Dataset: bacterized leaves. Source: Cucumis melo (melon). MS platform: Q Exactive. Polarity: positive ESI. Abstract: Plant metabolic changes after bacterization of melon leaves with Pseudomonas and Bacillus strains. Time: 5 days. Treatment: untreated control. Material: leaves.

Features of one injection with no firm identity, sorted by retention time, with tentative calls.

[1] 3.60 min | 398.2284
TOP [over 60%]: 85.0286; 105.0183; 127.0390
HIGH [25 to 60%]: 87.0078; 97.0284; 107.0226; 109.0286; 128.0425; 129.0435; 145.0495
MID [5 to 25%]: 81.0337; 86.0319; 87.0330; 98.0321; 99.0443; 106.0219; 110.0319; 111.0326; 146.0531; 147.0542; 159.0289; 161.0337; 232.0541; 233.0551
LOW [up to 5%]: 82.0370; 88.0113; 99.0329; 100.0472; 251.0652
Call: By mass alone: 159.0289 C6H7O5+, 127.0390 C6H7O3+, 109.0286 C6H5O2+, 105.0183 C3H5O4+, 99.0443 C5H7O2+, 97.0284 C5H5O2+, 87.0078 C3H3O3+, 85.0286 C4H5O2+, 81.0337 C5H5O+. Ranked ion formulas (unconfirmed): C19H32N3O6+ (58% of fragment height).

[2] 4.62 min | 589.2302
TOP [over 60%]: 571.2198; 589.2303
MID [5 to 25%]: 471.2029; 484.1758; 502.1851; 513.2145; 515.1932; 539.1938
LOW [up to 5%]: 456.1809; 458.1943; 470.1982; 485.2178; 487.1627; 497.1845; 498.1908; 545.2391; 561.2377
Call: Mass differences fit H2O to 571.2198. Ranked ion formulas (unconfirmed): C34H34N2NaO6+ (100% of fragment height); C31H33N4O8+ (96% of fragment height).

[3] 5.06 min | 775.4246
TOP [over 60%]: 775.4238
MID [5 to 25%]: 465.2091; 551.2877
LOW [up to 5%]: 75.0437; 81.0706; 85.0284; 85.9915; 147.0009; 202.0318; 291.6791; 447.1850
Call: Best ion formula, uncertain: C40H64NaO13+. Confidence 0.51.
Assigned peaks: 75.0437 = C3H7O2+ | 81.0706 = C6H9+ | 85.0284 = C4H5O2+ | 465.2091 = C22H34NaO9+ | 551.2877 = C29H43O10+ | 775.4238 = C40H64NaO13+ precursor

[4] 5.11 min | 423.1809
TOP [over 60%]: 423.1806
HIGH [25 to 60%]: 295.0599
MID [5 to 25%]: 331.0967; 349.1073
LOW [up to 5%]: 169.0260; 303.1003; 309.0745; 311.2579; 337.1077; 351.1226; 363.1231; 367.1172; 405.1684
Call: Composition C25H27O6+; not identified further. Confidence 1.00.
Assigned peaks: 295.0599 = C17H11O5+ | 337.1077 = C20H17O5+ (loss of C5H10O) | 349.1073 = C21H17O5+ (loss of C4H10O) | 351.1226 = C21H19O5+ (loss of C4H8O) | 363.1231 = C22H19O5+ (loss of C3H8O) | 405.1684 = C25H25O5+ (loss of H2O) | 423.1806 = C25H27O6+ precursor

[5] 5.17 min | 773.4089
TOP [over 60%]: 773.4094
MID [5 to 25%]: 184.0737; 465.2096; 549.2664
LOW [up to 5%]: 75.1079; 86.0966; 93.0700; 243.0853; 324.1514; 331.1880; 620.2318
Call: By mass alone: 93.0700 C7H9+, 86.0966 C5H12N+.

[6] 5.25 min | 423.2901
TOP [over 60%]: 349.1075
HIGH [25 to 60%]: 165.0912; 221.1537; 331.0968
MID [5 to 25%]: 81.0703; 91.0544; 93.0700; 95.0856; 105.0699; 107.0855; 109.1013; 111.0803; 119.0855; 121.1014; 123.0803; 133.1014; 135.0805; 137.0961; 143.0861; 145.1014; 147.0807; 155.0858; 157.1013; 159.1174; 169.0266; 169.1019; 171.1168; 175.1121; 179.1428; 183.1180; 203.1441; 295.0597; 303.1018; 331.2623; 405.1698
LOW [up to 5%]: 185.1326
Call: Composition C28H39O3+; not identified further. Confidence 0.93.
Assigned peaks: 81.0703 = C6H9+ | 91.0544 = C7H7+ | 93.0700 = C7H9+ | 95.0856 = C7H11+ | 105.0699 = C8H9+ | 107.0855 = C8H11+ | 109.1013 = C8H13+ | 111.0803 = C7H11O+ | 119.0855 = C9H11+ | 121.1014 = C9H13+ | 123.0803 = C8H11O+ | 133.1014 = C10H13+ | 135.0805 = C9H11O+ | 137.0961 = C9H13O+ | 143.0861 = C11H11+ | 145.1014 = C11H13+ | 147.0807 = C10H11O+ | 155.0858 = C12H11+ | 157.1013 = C12H13+ | 159.1174 = C12H15+ | 165.0912 = C10H13O2+ | 169.1019 = C13H13+ | 171.1168 = C13H15+ | 175.1121 = C12H15O+ | 179.1428 = C12H19O+ | 185.1326 = C14H17+ | 203.1441 = C14H19O+ | 221.1537 = C14H21O2+ | 331.2623 = C22H35O2+ (loss of C6H4O)

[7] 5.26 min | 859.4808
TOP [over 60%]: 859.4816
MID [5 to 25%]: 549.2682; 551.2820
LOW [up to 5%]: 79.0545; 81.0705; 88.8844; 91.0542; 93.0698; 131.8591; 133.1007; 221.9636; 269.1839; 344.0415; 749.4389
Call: By mass alone: 133.1007 C10H13+, 93.0698 C7H9+, 91.0542 C7H7+, 81.0705 C6H9+, 79.0545 C6H7+.

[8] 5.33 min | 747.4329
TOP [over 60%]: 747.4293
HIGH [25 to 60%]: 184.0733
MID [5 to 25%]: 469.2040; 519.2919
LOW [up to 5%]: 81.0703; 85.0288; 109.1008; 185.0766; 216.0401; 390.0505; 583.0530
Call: By mass alone: 109.1008 C8H13+, 85.0288 C4H5O2+, 81.0703 C6H9+.

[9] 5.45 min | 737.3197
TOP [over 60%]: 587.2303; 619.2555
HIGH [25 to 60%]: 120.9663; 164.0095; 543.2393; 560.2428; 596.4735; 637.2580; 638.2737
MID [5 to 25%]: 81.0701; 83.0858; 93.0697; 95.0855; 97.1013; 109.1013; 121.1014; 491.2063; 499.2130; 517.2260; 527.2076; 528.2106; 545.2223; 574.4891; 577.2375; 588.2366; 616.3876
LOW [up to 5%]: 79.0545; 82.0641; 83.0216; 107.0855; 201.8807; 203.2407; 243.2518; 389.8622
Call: Best ion formula, uncertain: C41H45N4O9+. Confidence 0.51.
Assigned peaks: 79.0545 = C6H7+ | 81.0701 = C6H9+ | 83.0858 = C6H11+ | 93.0697 = C7H9+ | 95.0855 = C7H11+ | 97.1013 = C7H13+ | 107.0855 = C8H11+ | 109.1013 = C8H13+ | 121.1014 = C9H13+ | 560.2428 = C36H34NO5+ | 619.2555 = C36H35N4O6+ | 637.2580 = C40H35N3O5+• | 638.2737 = C38H40NO8+ (loss of C3H5N3O)

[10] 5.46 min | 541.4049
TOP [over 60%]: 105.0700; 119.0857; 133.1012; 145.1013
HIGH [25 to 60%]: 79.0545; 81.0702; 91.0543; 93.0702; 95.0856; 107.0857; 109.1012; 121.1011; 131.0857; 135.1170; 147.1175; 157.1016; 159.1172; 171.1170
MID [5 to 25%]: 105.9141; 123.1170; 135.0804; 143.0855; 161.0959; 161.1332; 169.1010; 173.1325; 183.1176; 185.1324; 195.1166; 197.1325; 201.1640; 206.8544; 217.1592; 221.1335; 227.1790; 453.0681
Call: Best ion formula, uncertain: C38H53O2+. Confidence 0.59.
Assigned peaks: 79.0545 = C6H7+ | 81.0702 = C6H9+ | 91.0543 = C7H7+ | 93.0702 = C7H9+ | 95.0856 = C7H11+ | 105.0700 = C8H9+ | 107.0857 = C8H11+ | 109.1012 = C8H13+ | 119.0857 = C9H11+ | 121.1011 = C9H13+ | 123.1170 = C9H15+ | 131.0857 = C10H11+ | 133.1012 = C10H13+ | 135.0804 = C9H11O+ | 135.1170 = C10H15+ | 143.0855 = C11H11+ | 145.1013 = C11H13+ | 147.1175 = C11H15+ | 157.1016 = C12H13+ | 159.1172 = C12H15+ | 161.0959 = C11H13O+ | 161.1332 = C12H17+ | 169.1010 = C13H13+ | 171.1170 = C13H15+ | 173.1325 = C13H17+ | 183.1176 = C14H15+ | 185.1324 = C14H17+ | 195.1166 = C15H15+ | 197.1325 = C15H17+ | 201.1640 = C15H21+ | 217.1592 = C15H21O+ | 221.1335 = C17H17+ | 227.1790 = C17H23+
Structure candidates for C38H52O2 [M+H]+, most likely first: 24% CC(C=CC=C(C)C=CC1=C(C)CC(O)CC1(C)C)=CC=CC=C(C)C=CC=C(C)C=CC1CCC(O)C=C1C | 11% CC(C=CC=C(C)C=CC1=C(C)CC(O)CC1C)=CC=CC=C(C)C=CC=C(C)C=CC1=C(C)CC(O)CC1C | 5% CC(C=CC=C(C)C=CC1=CCC(O)CC1(C)C)=CC=CC=C(C)C=CC=C(C)C=CC1C=CC(O)CC1(C)C | 3% CC(C=CC=C(C)C=CC1=C(C)CC(O)C1(C)C)=CC=CC=C(C)C=CC=C(C)C=CC1=C(C)CC(O)C1(C)C | 57% something else

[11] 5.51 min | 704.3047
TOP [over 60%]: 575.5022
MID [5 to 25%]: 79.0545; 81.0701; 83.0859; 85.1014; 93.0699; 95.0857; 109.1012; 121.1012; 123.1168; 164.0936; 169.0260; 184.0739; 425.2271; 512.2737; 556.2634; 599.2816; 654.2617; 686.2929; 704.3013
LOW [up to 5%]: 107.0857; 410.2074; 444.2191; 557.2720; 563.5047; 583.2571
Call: Mass differences fit H2O to 686.2929. By mass alone: 123.1168 C9H15+, 121.1012 C9H13+, 109.1012 C8H13+, 95.0857 C7H11+, 93.0699 C7H9+, 85.1014 C6H13+, 83.0859 C6H11+, 81.0701 C6H9+, 79.0545 C6H7+.

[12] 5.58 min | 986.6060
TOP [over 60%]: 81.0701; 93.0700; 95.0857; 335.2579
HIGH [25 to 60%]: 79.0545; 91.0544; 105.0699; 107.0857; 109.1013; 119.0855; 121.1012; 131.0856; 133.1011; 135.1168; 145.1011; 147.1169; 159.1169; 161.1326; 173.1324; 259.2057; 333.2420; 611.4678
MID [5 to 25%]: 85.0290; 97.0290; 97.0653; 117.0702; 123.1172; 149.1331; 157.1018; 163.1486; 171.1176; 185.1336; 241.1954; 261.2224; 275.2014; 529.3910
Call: By mass alone: 173.1324 C13H17+, 171.1176 C13H15+, 163.1486 C12H19+, 161.1326 C12H17+, 159.1169 C12H15+, 157.1018 C12H13+, 149.1331 C11H17+, 147.1169 C11H15+, 145.1011 C11H13+, 135.1168 C10H15+, 133.1011 C10H13+, 131.0856 C10H11+, 123.1172 C9H15+, 121.1012 C9H13+, 119.0855 C9H11+, 117.0702 C9H9+, 109.1013 C8H13+, 107.0857 C8H11+, 105.0699 C8H9+, 97.0653 C6H9O+, 97.0290 C5H5O2+, 95.0857 C7H11+, 93.0700 C7H9+, 91.0544 C7H7+, 85.0290 C4H5O2+, 81.0701 C6H9+, 79.0545 C6H7+. Possible markers: 91.0544 (benzyl or tropylium).

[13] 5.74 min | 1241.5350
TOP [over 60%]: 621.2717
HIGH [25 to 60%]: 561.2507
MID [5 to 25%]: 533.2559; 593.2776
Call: Best ion formula, uncertain: C72H73N8O12+. Much of the strong signal is not assigned to this ion.

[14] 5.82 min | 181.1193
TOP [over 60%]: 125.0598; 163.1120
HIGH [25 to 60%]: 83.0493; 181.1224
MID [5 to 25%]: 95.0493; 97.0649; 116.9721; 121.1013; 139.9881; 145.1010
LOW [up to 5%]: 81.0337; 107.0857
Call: Unknown.

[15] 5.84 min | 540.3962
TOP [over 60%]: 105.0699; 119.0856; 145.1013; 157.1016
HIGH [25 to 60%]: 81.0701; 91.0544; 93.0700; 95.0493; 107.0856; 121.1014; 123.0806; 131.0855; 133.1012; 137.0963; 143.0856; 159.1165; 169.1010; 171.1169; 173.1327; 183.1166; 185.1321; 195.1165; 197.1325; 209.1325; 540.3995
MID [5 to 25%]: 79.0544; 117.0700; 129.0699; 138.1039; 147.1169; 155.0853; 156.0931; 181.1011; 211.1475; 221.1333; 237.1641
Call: By mass alone: 173.1327 C13H17+, 171.1169 C13H15+, 169.1010 C13H13+, 159.1165 C12H15+, 157.1016 C12H13+, 155.0853 C12H11+, 147.1169 C11H15+, 145.1013 C11H13+, 143.0856 C11H11+, 137.0963 C9H13O+, 133.1012 C10H13+, 131.0855 C10H11+, 129.0699 C10H9+, 123.0806 C8H11O+, 121.1014 C9H13+, 119.0856 C9H11+, 117.0700 C9H9+, 107.0856 C8H11+, 105.0699 C8H9+, 95.0493 C6H7O+, 93.0700 C7H9+, 91.0544 C7H7+, 81.0701 C6H9+, 79.0544 C6H7+. Possible markers: 91.0544 (benzyl or tropylium). Ranked ion formulas (unconfirmed): C34H55NO2P+ (100% of fragment height).

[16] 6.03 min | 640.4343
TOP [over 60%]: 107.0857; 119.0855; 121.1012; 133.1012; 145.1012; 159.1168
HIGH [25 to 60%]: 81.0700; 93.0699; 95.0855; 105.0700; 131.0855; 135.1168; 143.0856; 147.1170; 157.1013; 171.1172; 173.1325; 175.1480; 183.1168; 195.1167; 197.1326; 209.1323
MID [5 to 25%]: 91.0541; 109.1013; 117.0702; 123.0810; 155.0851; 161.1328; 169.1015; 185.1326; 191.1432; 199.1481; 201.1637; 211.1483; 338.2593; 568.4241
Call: Best ion formula, uncertain: C42H58NO4+. Confidence 0.72.
Assigned peaks: 81.0700 = C6H9+ | 91.0541 = C7H7+ | 93.0699 = C7H9+ | 95.0855 = C7H11+ | 105.0700 = C8H9+ | 107.0857 = C8H11+ | 109.1013 = C8H13+ | 117.0702 = C9H9+ | 119.0855 = C9H11+ | 121.1012 = C9H13+ | 123.0810 = C8H11O+ | 131.0855 = C10H11+ | 133.1012 = C10H13+ | 135.1168 = C10H15+ | 143.0856 = C11H11+ | 145.1012 = C11H13+ | 147.1170 = C11H15+ | 155.0851 = C12H11+ | 157.1013 = C12H13+ | 159.1168 = C12H15+ | 161.1328 = C12H17+ | 169.1015 = C13H13+ | 171.1172 = C13H15+ | 173.1325 = C13H17+ | 175.1480 = C13H19+ | 183.1168 = C14H15+ | 185.1326 = C14H17+ | 191.1432 = C13H19O+ | 195.1167 = C15H15+ | 197.1326 = C15H17+ | 199.1481 = C15H19+ | 201.1637 = C15H21+ | 209.1323 = C16H17+ | 211.1483 = C16H19+ | 338.2593 = C24H34O+•
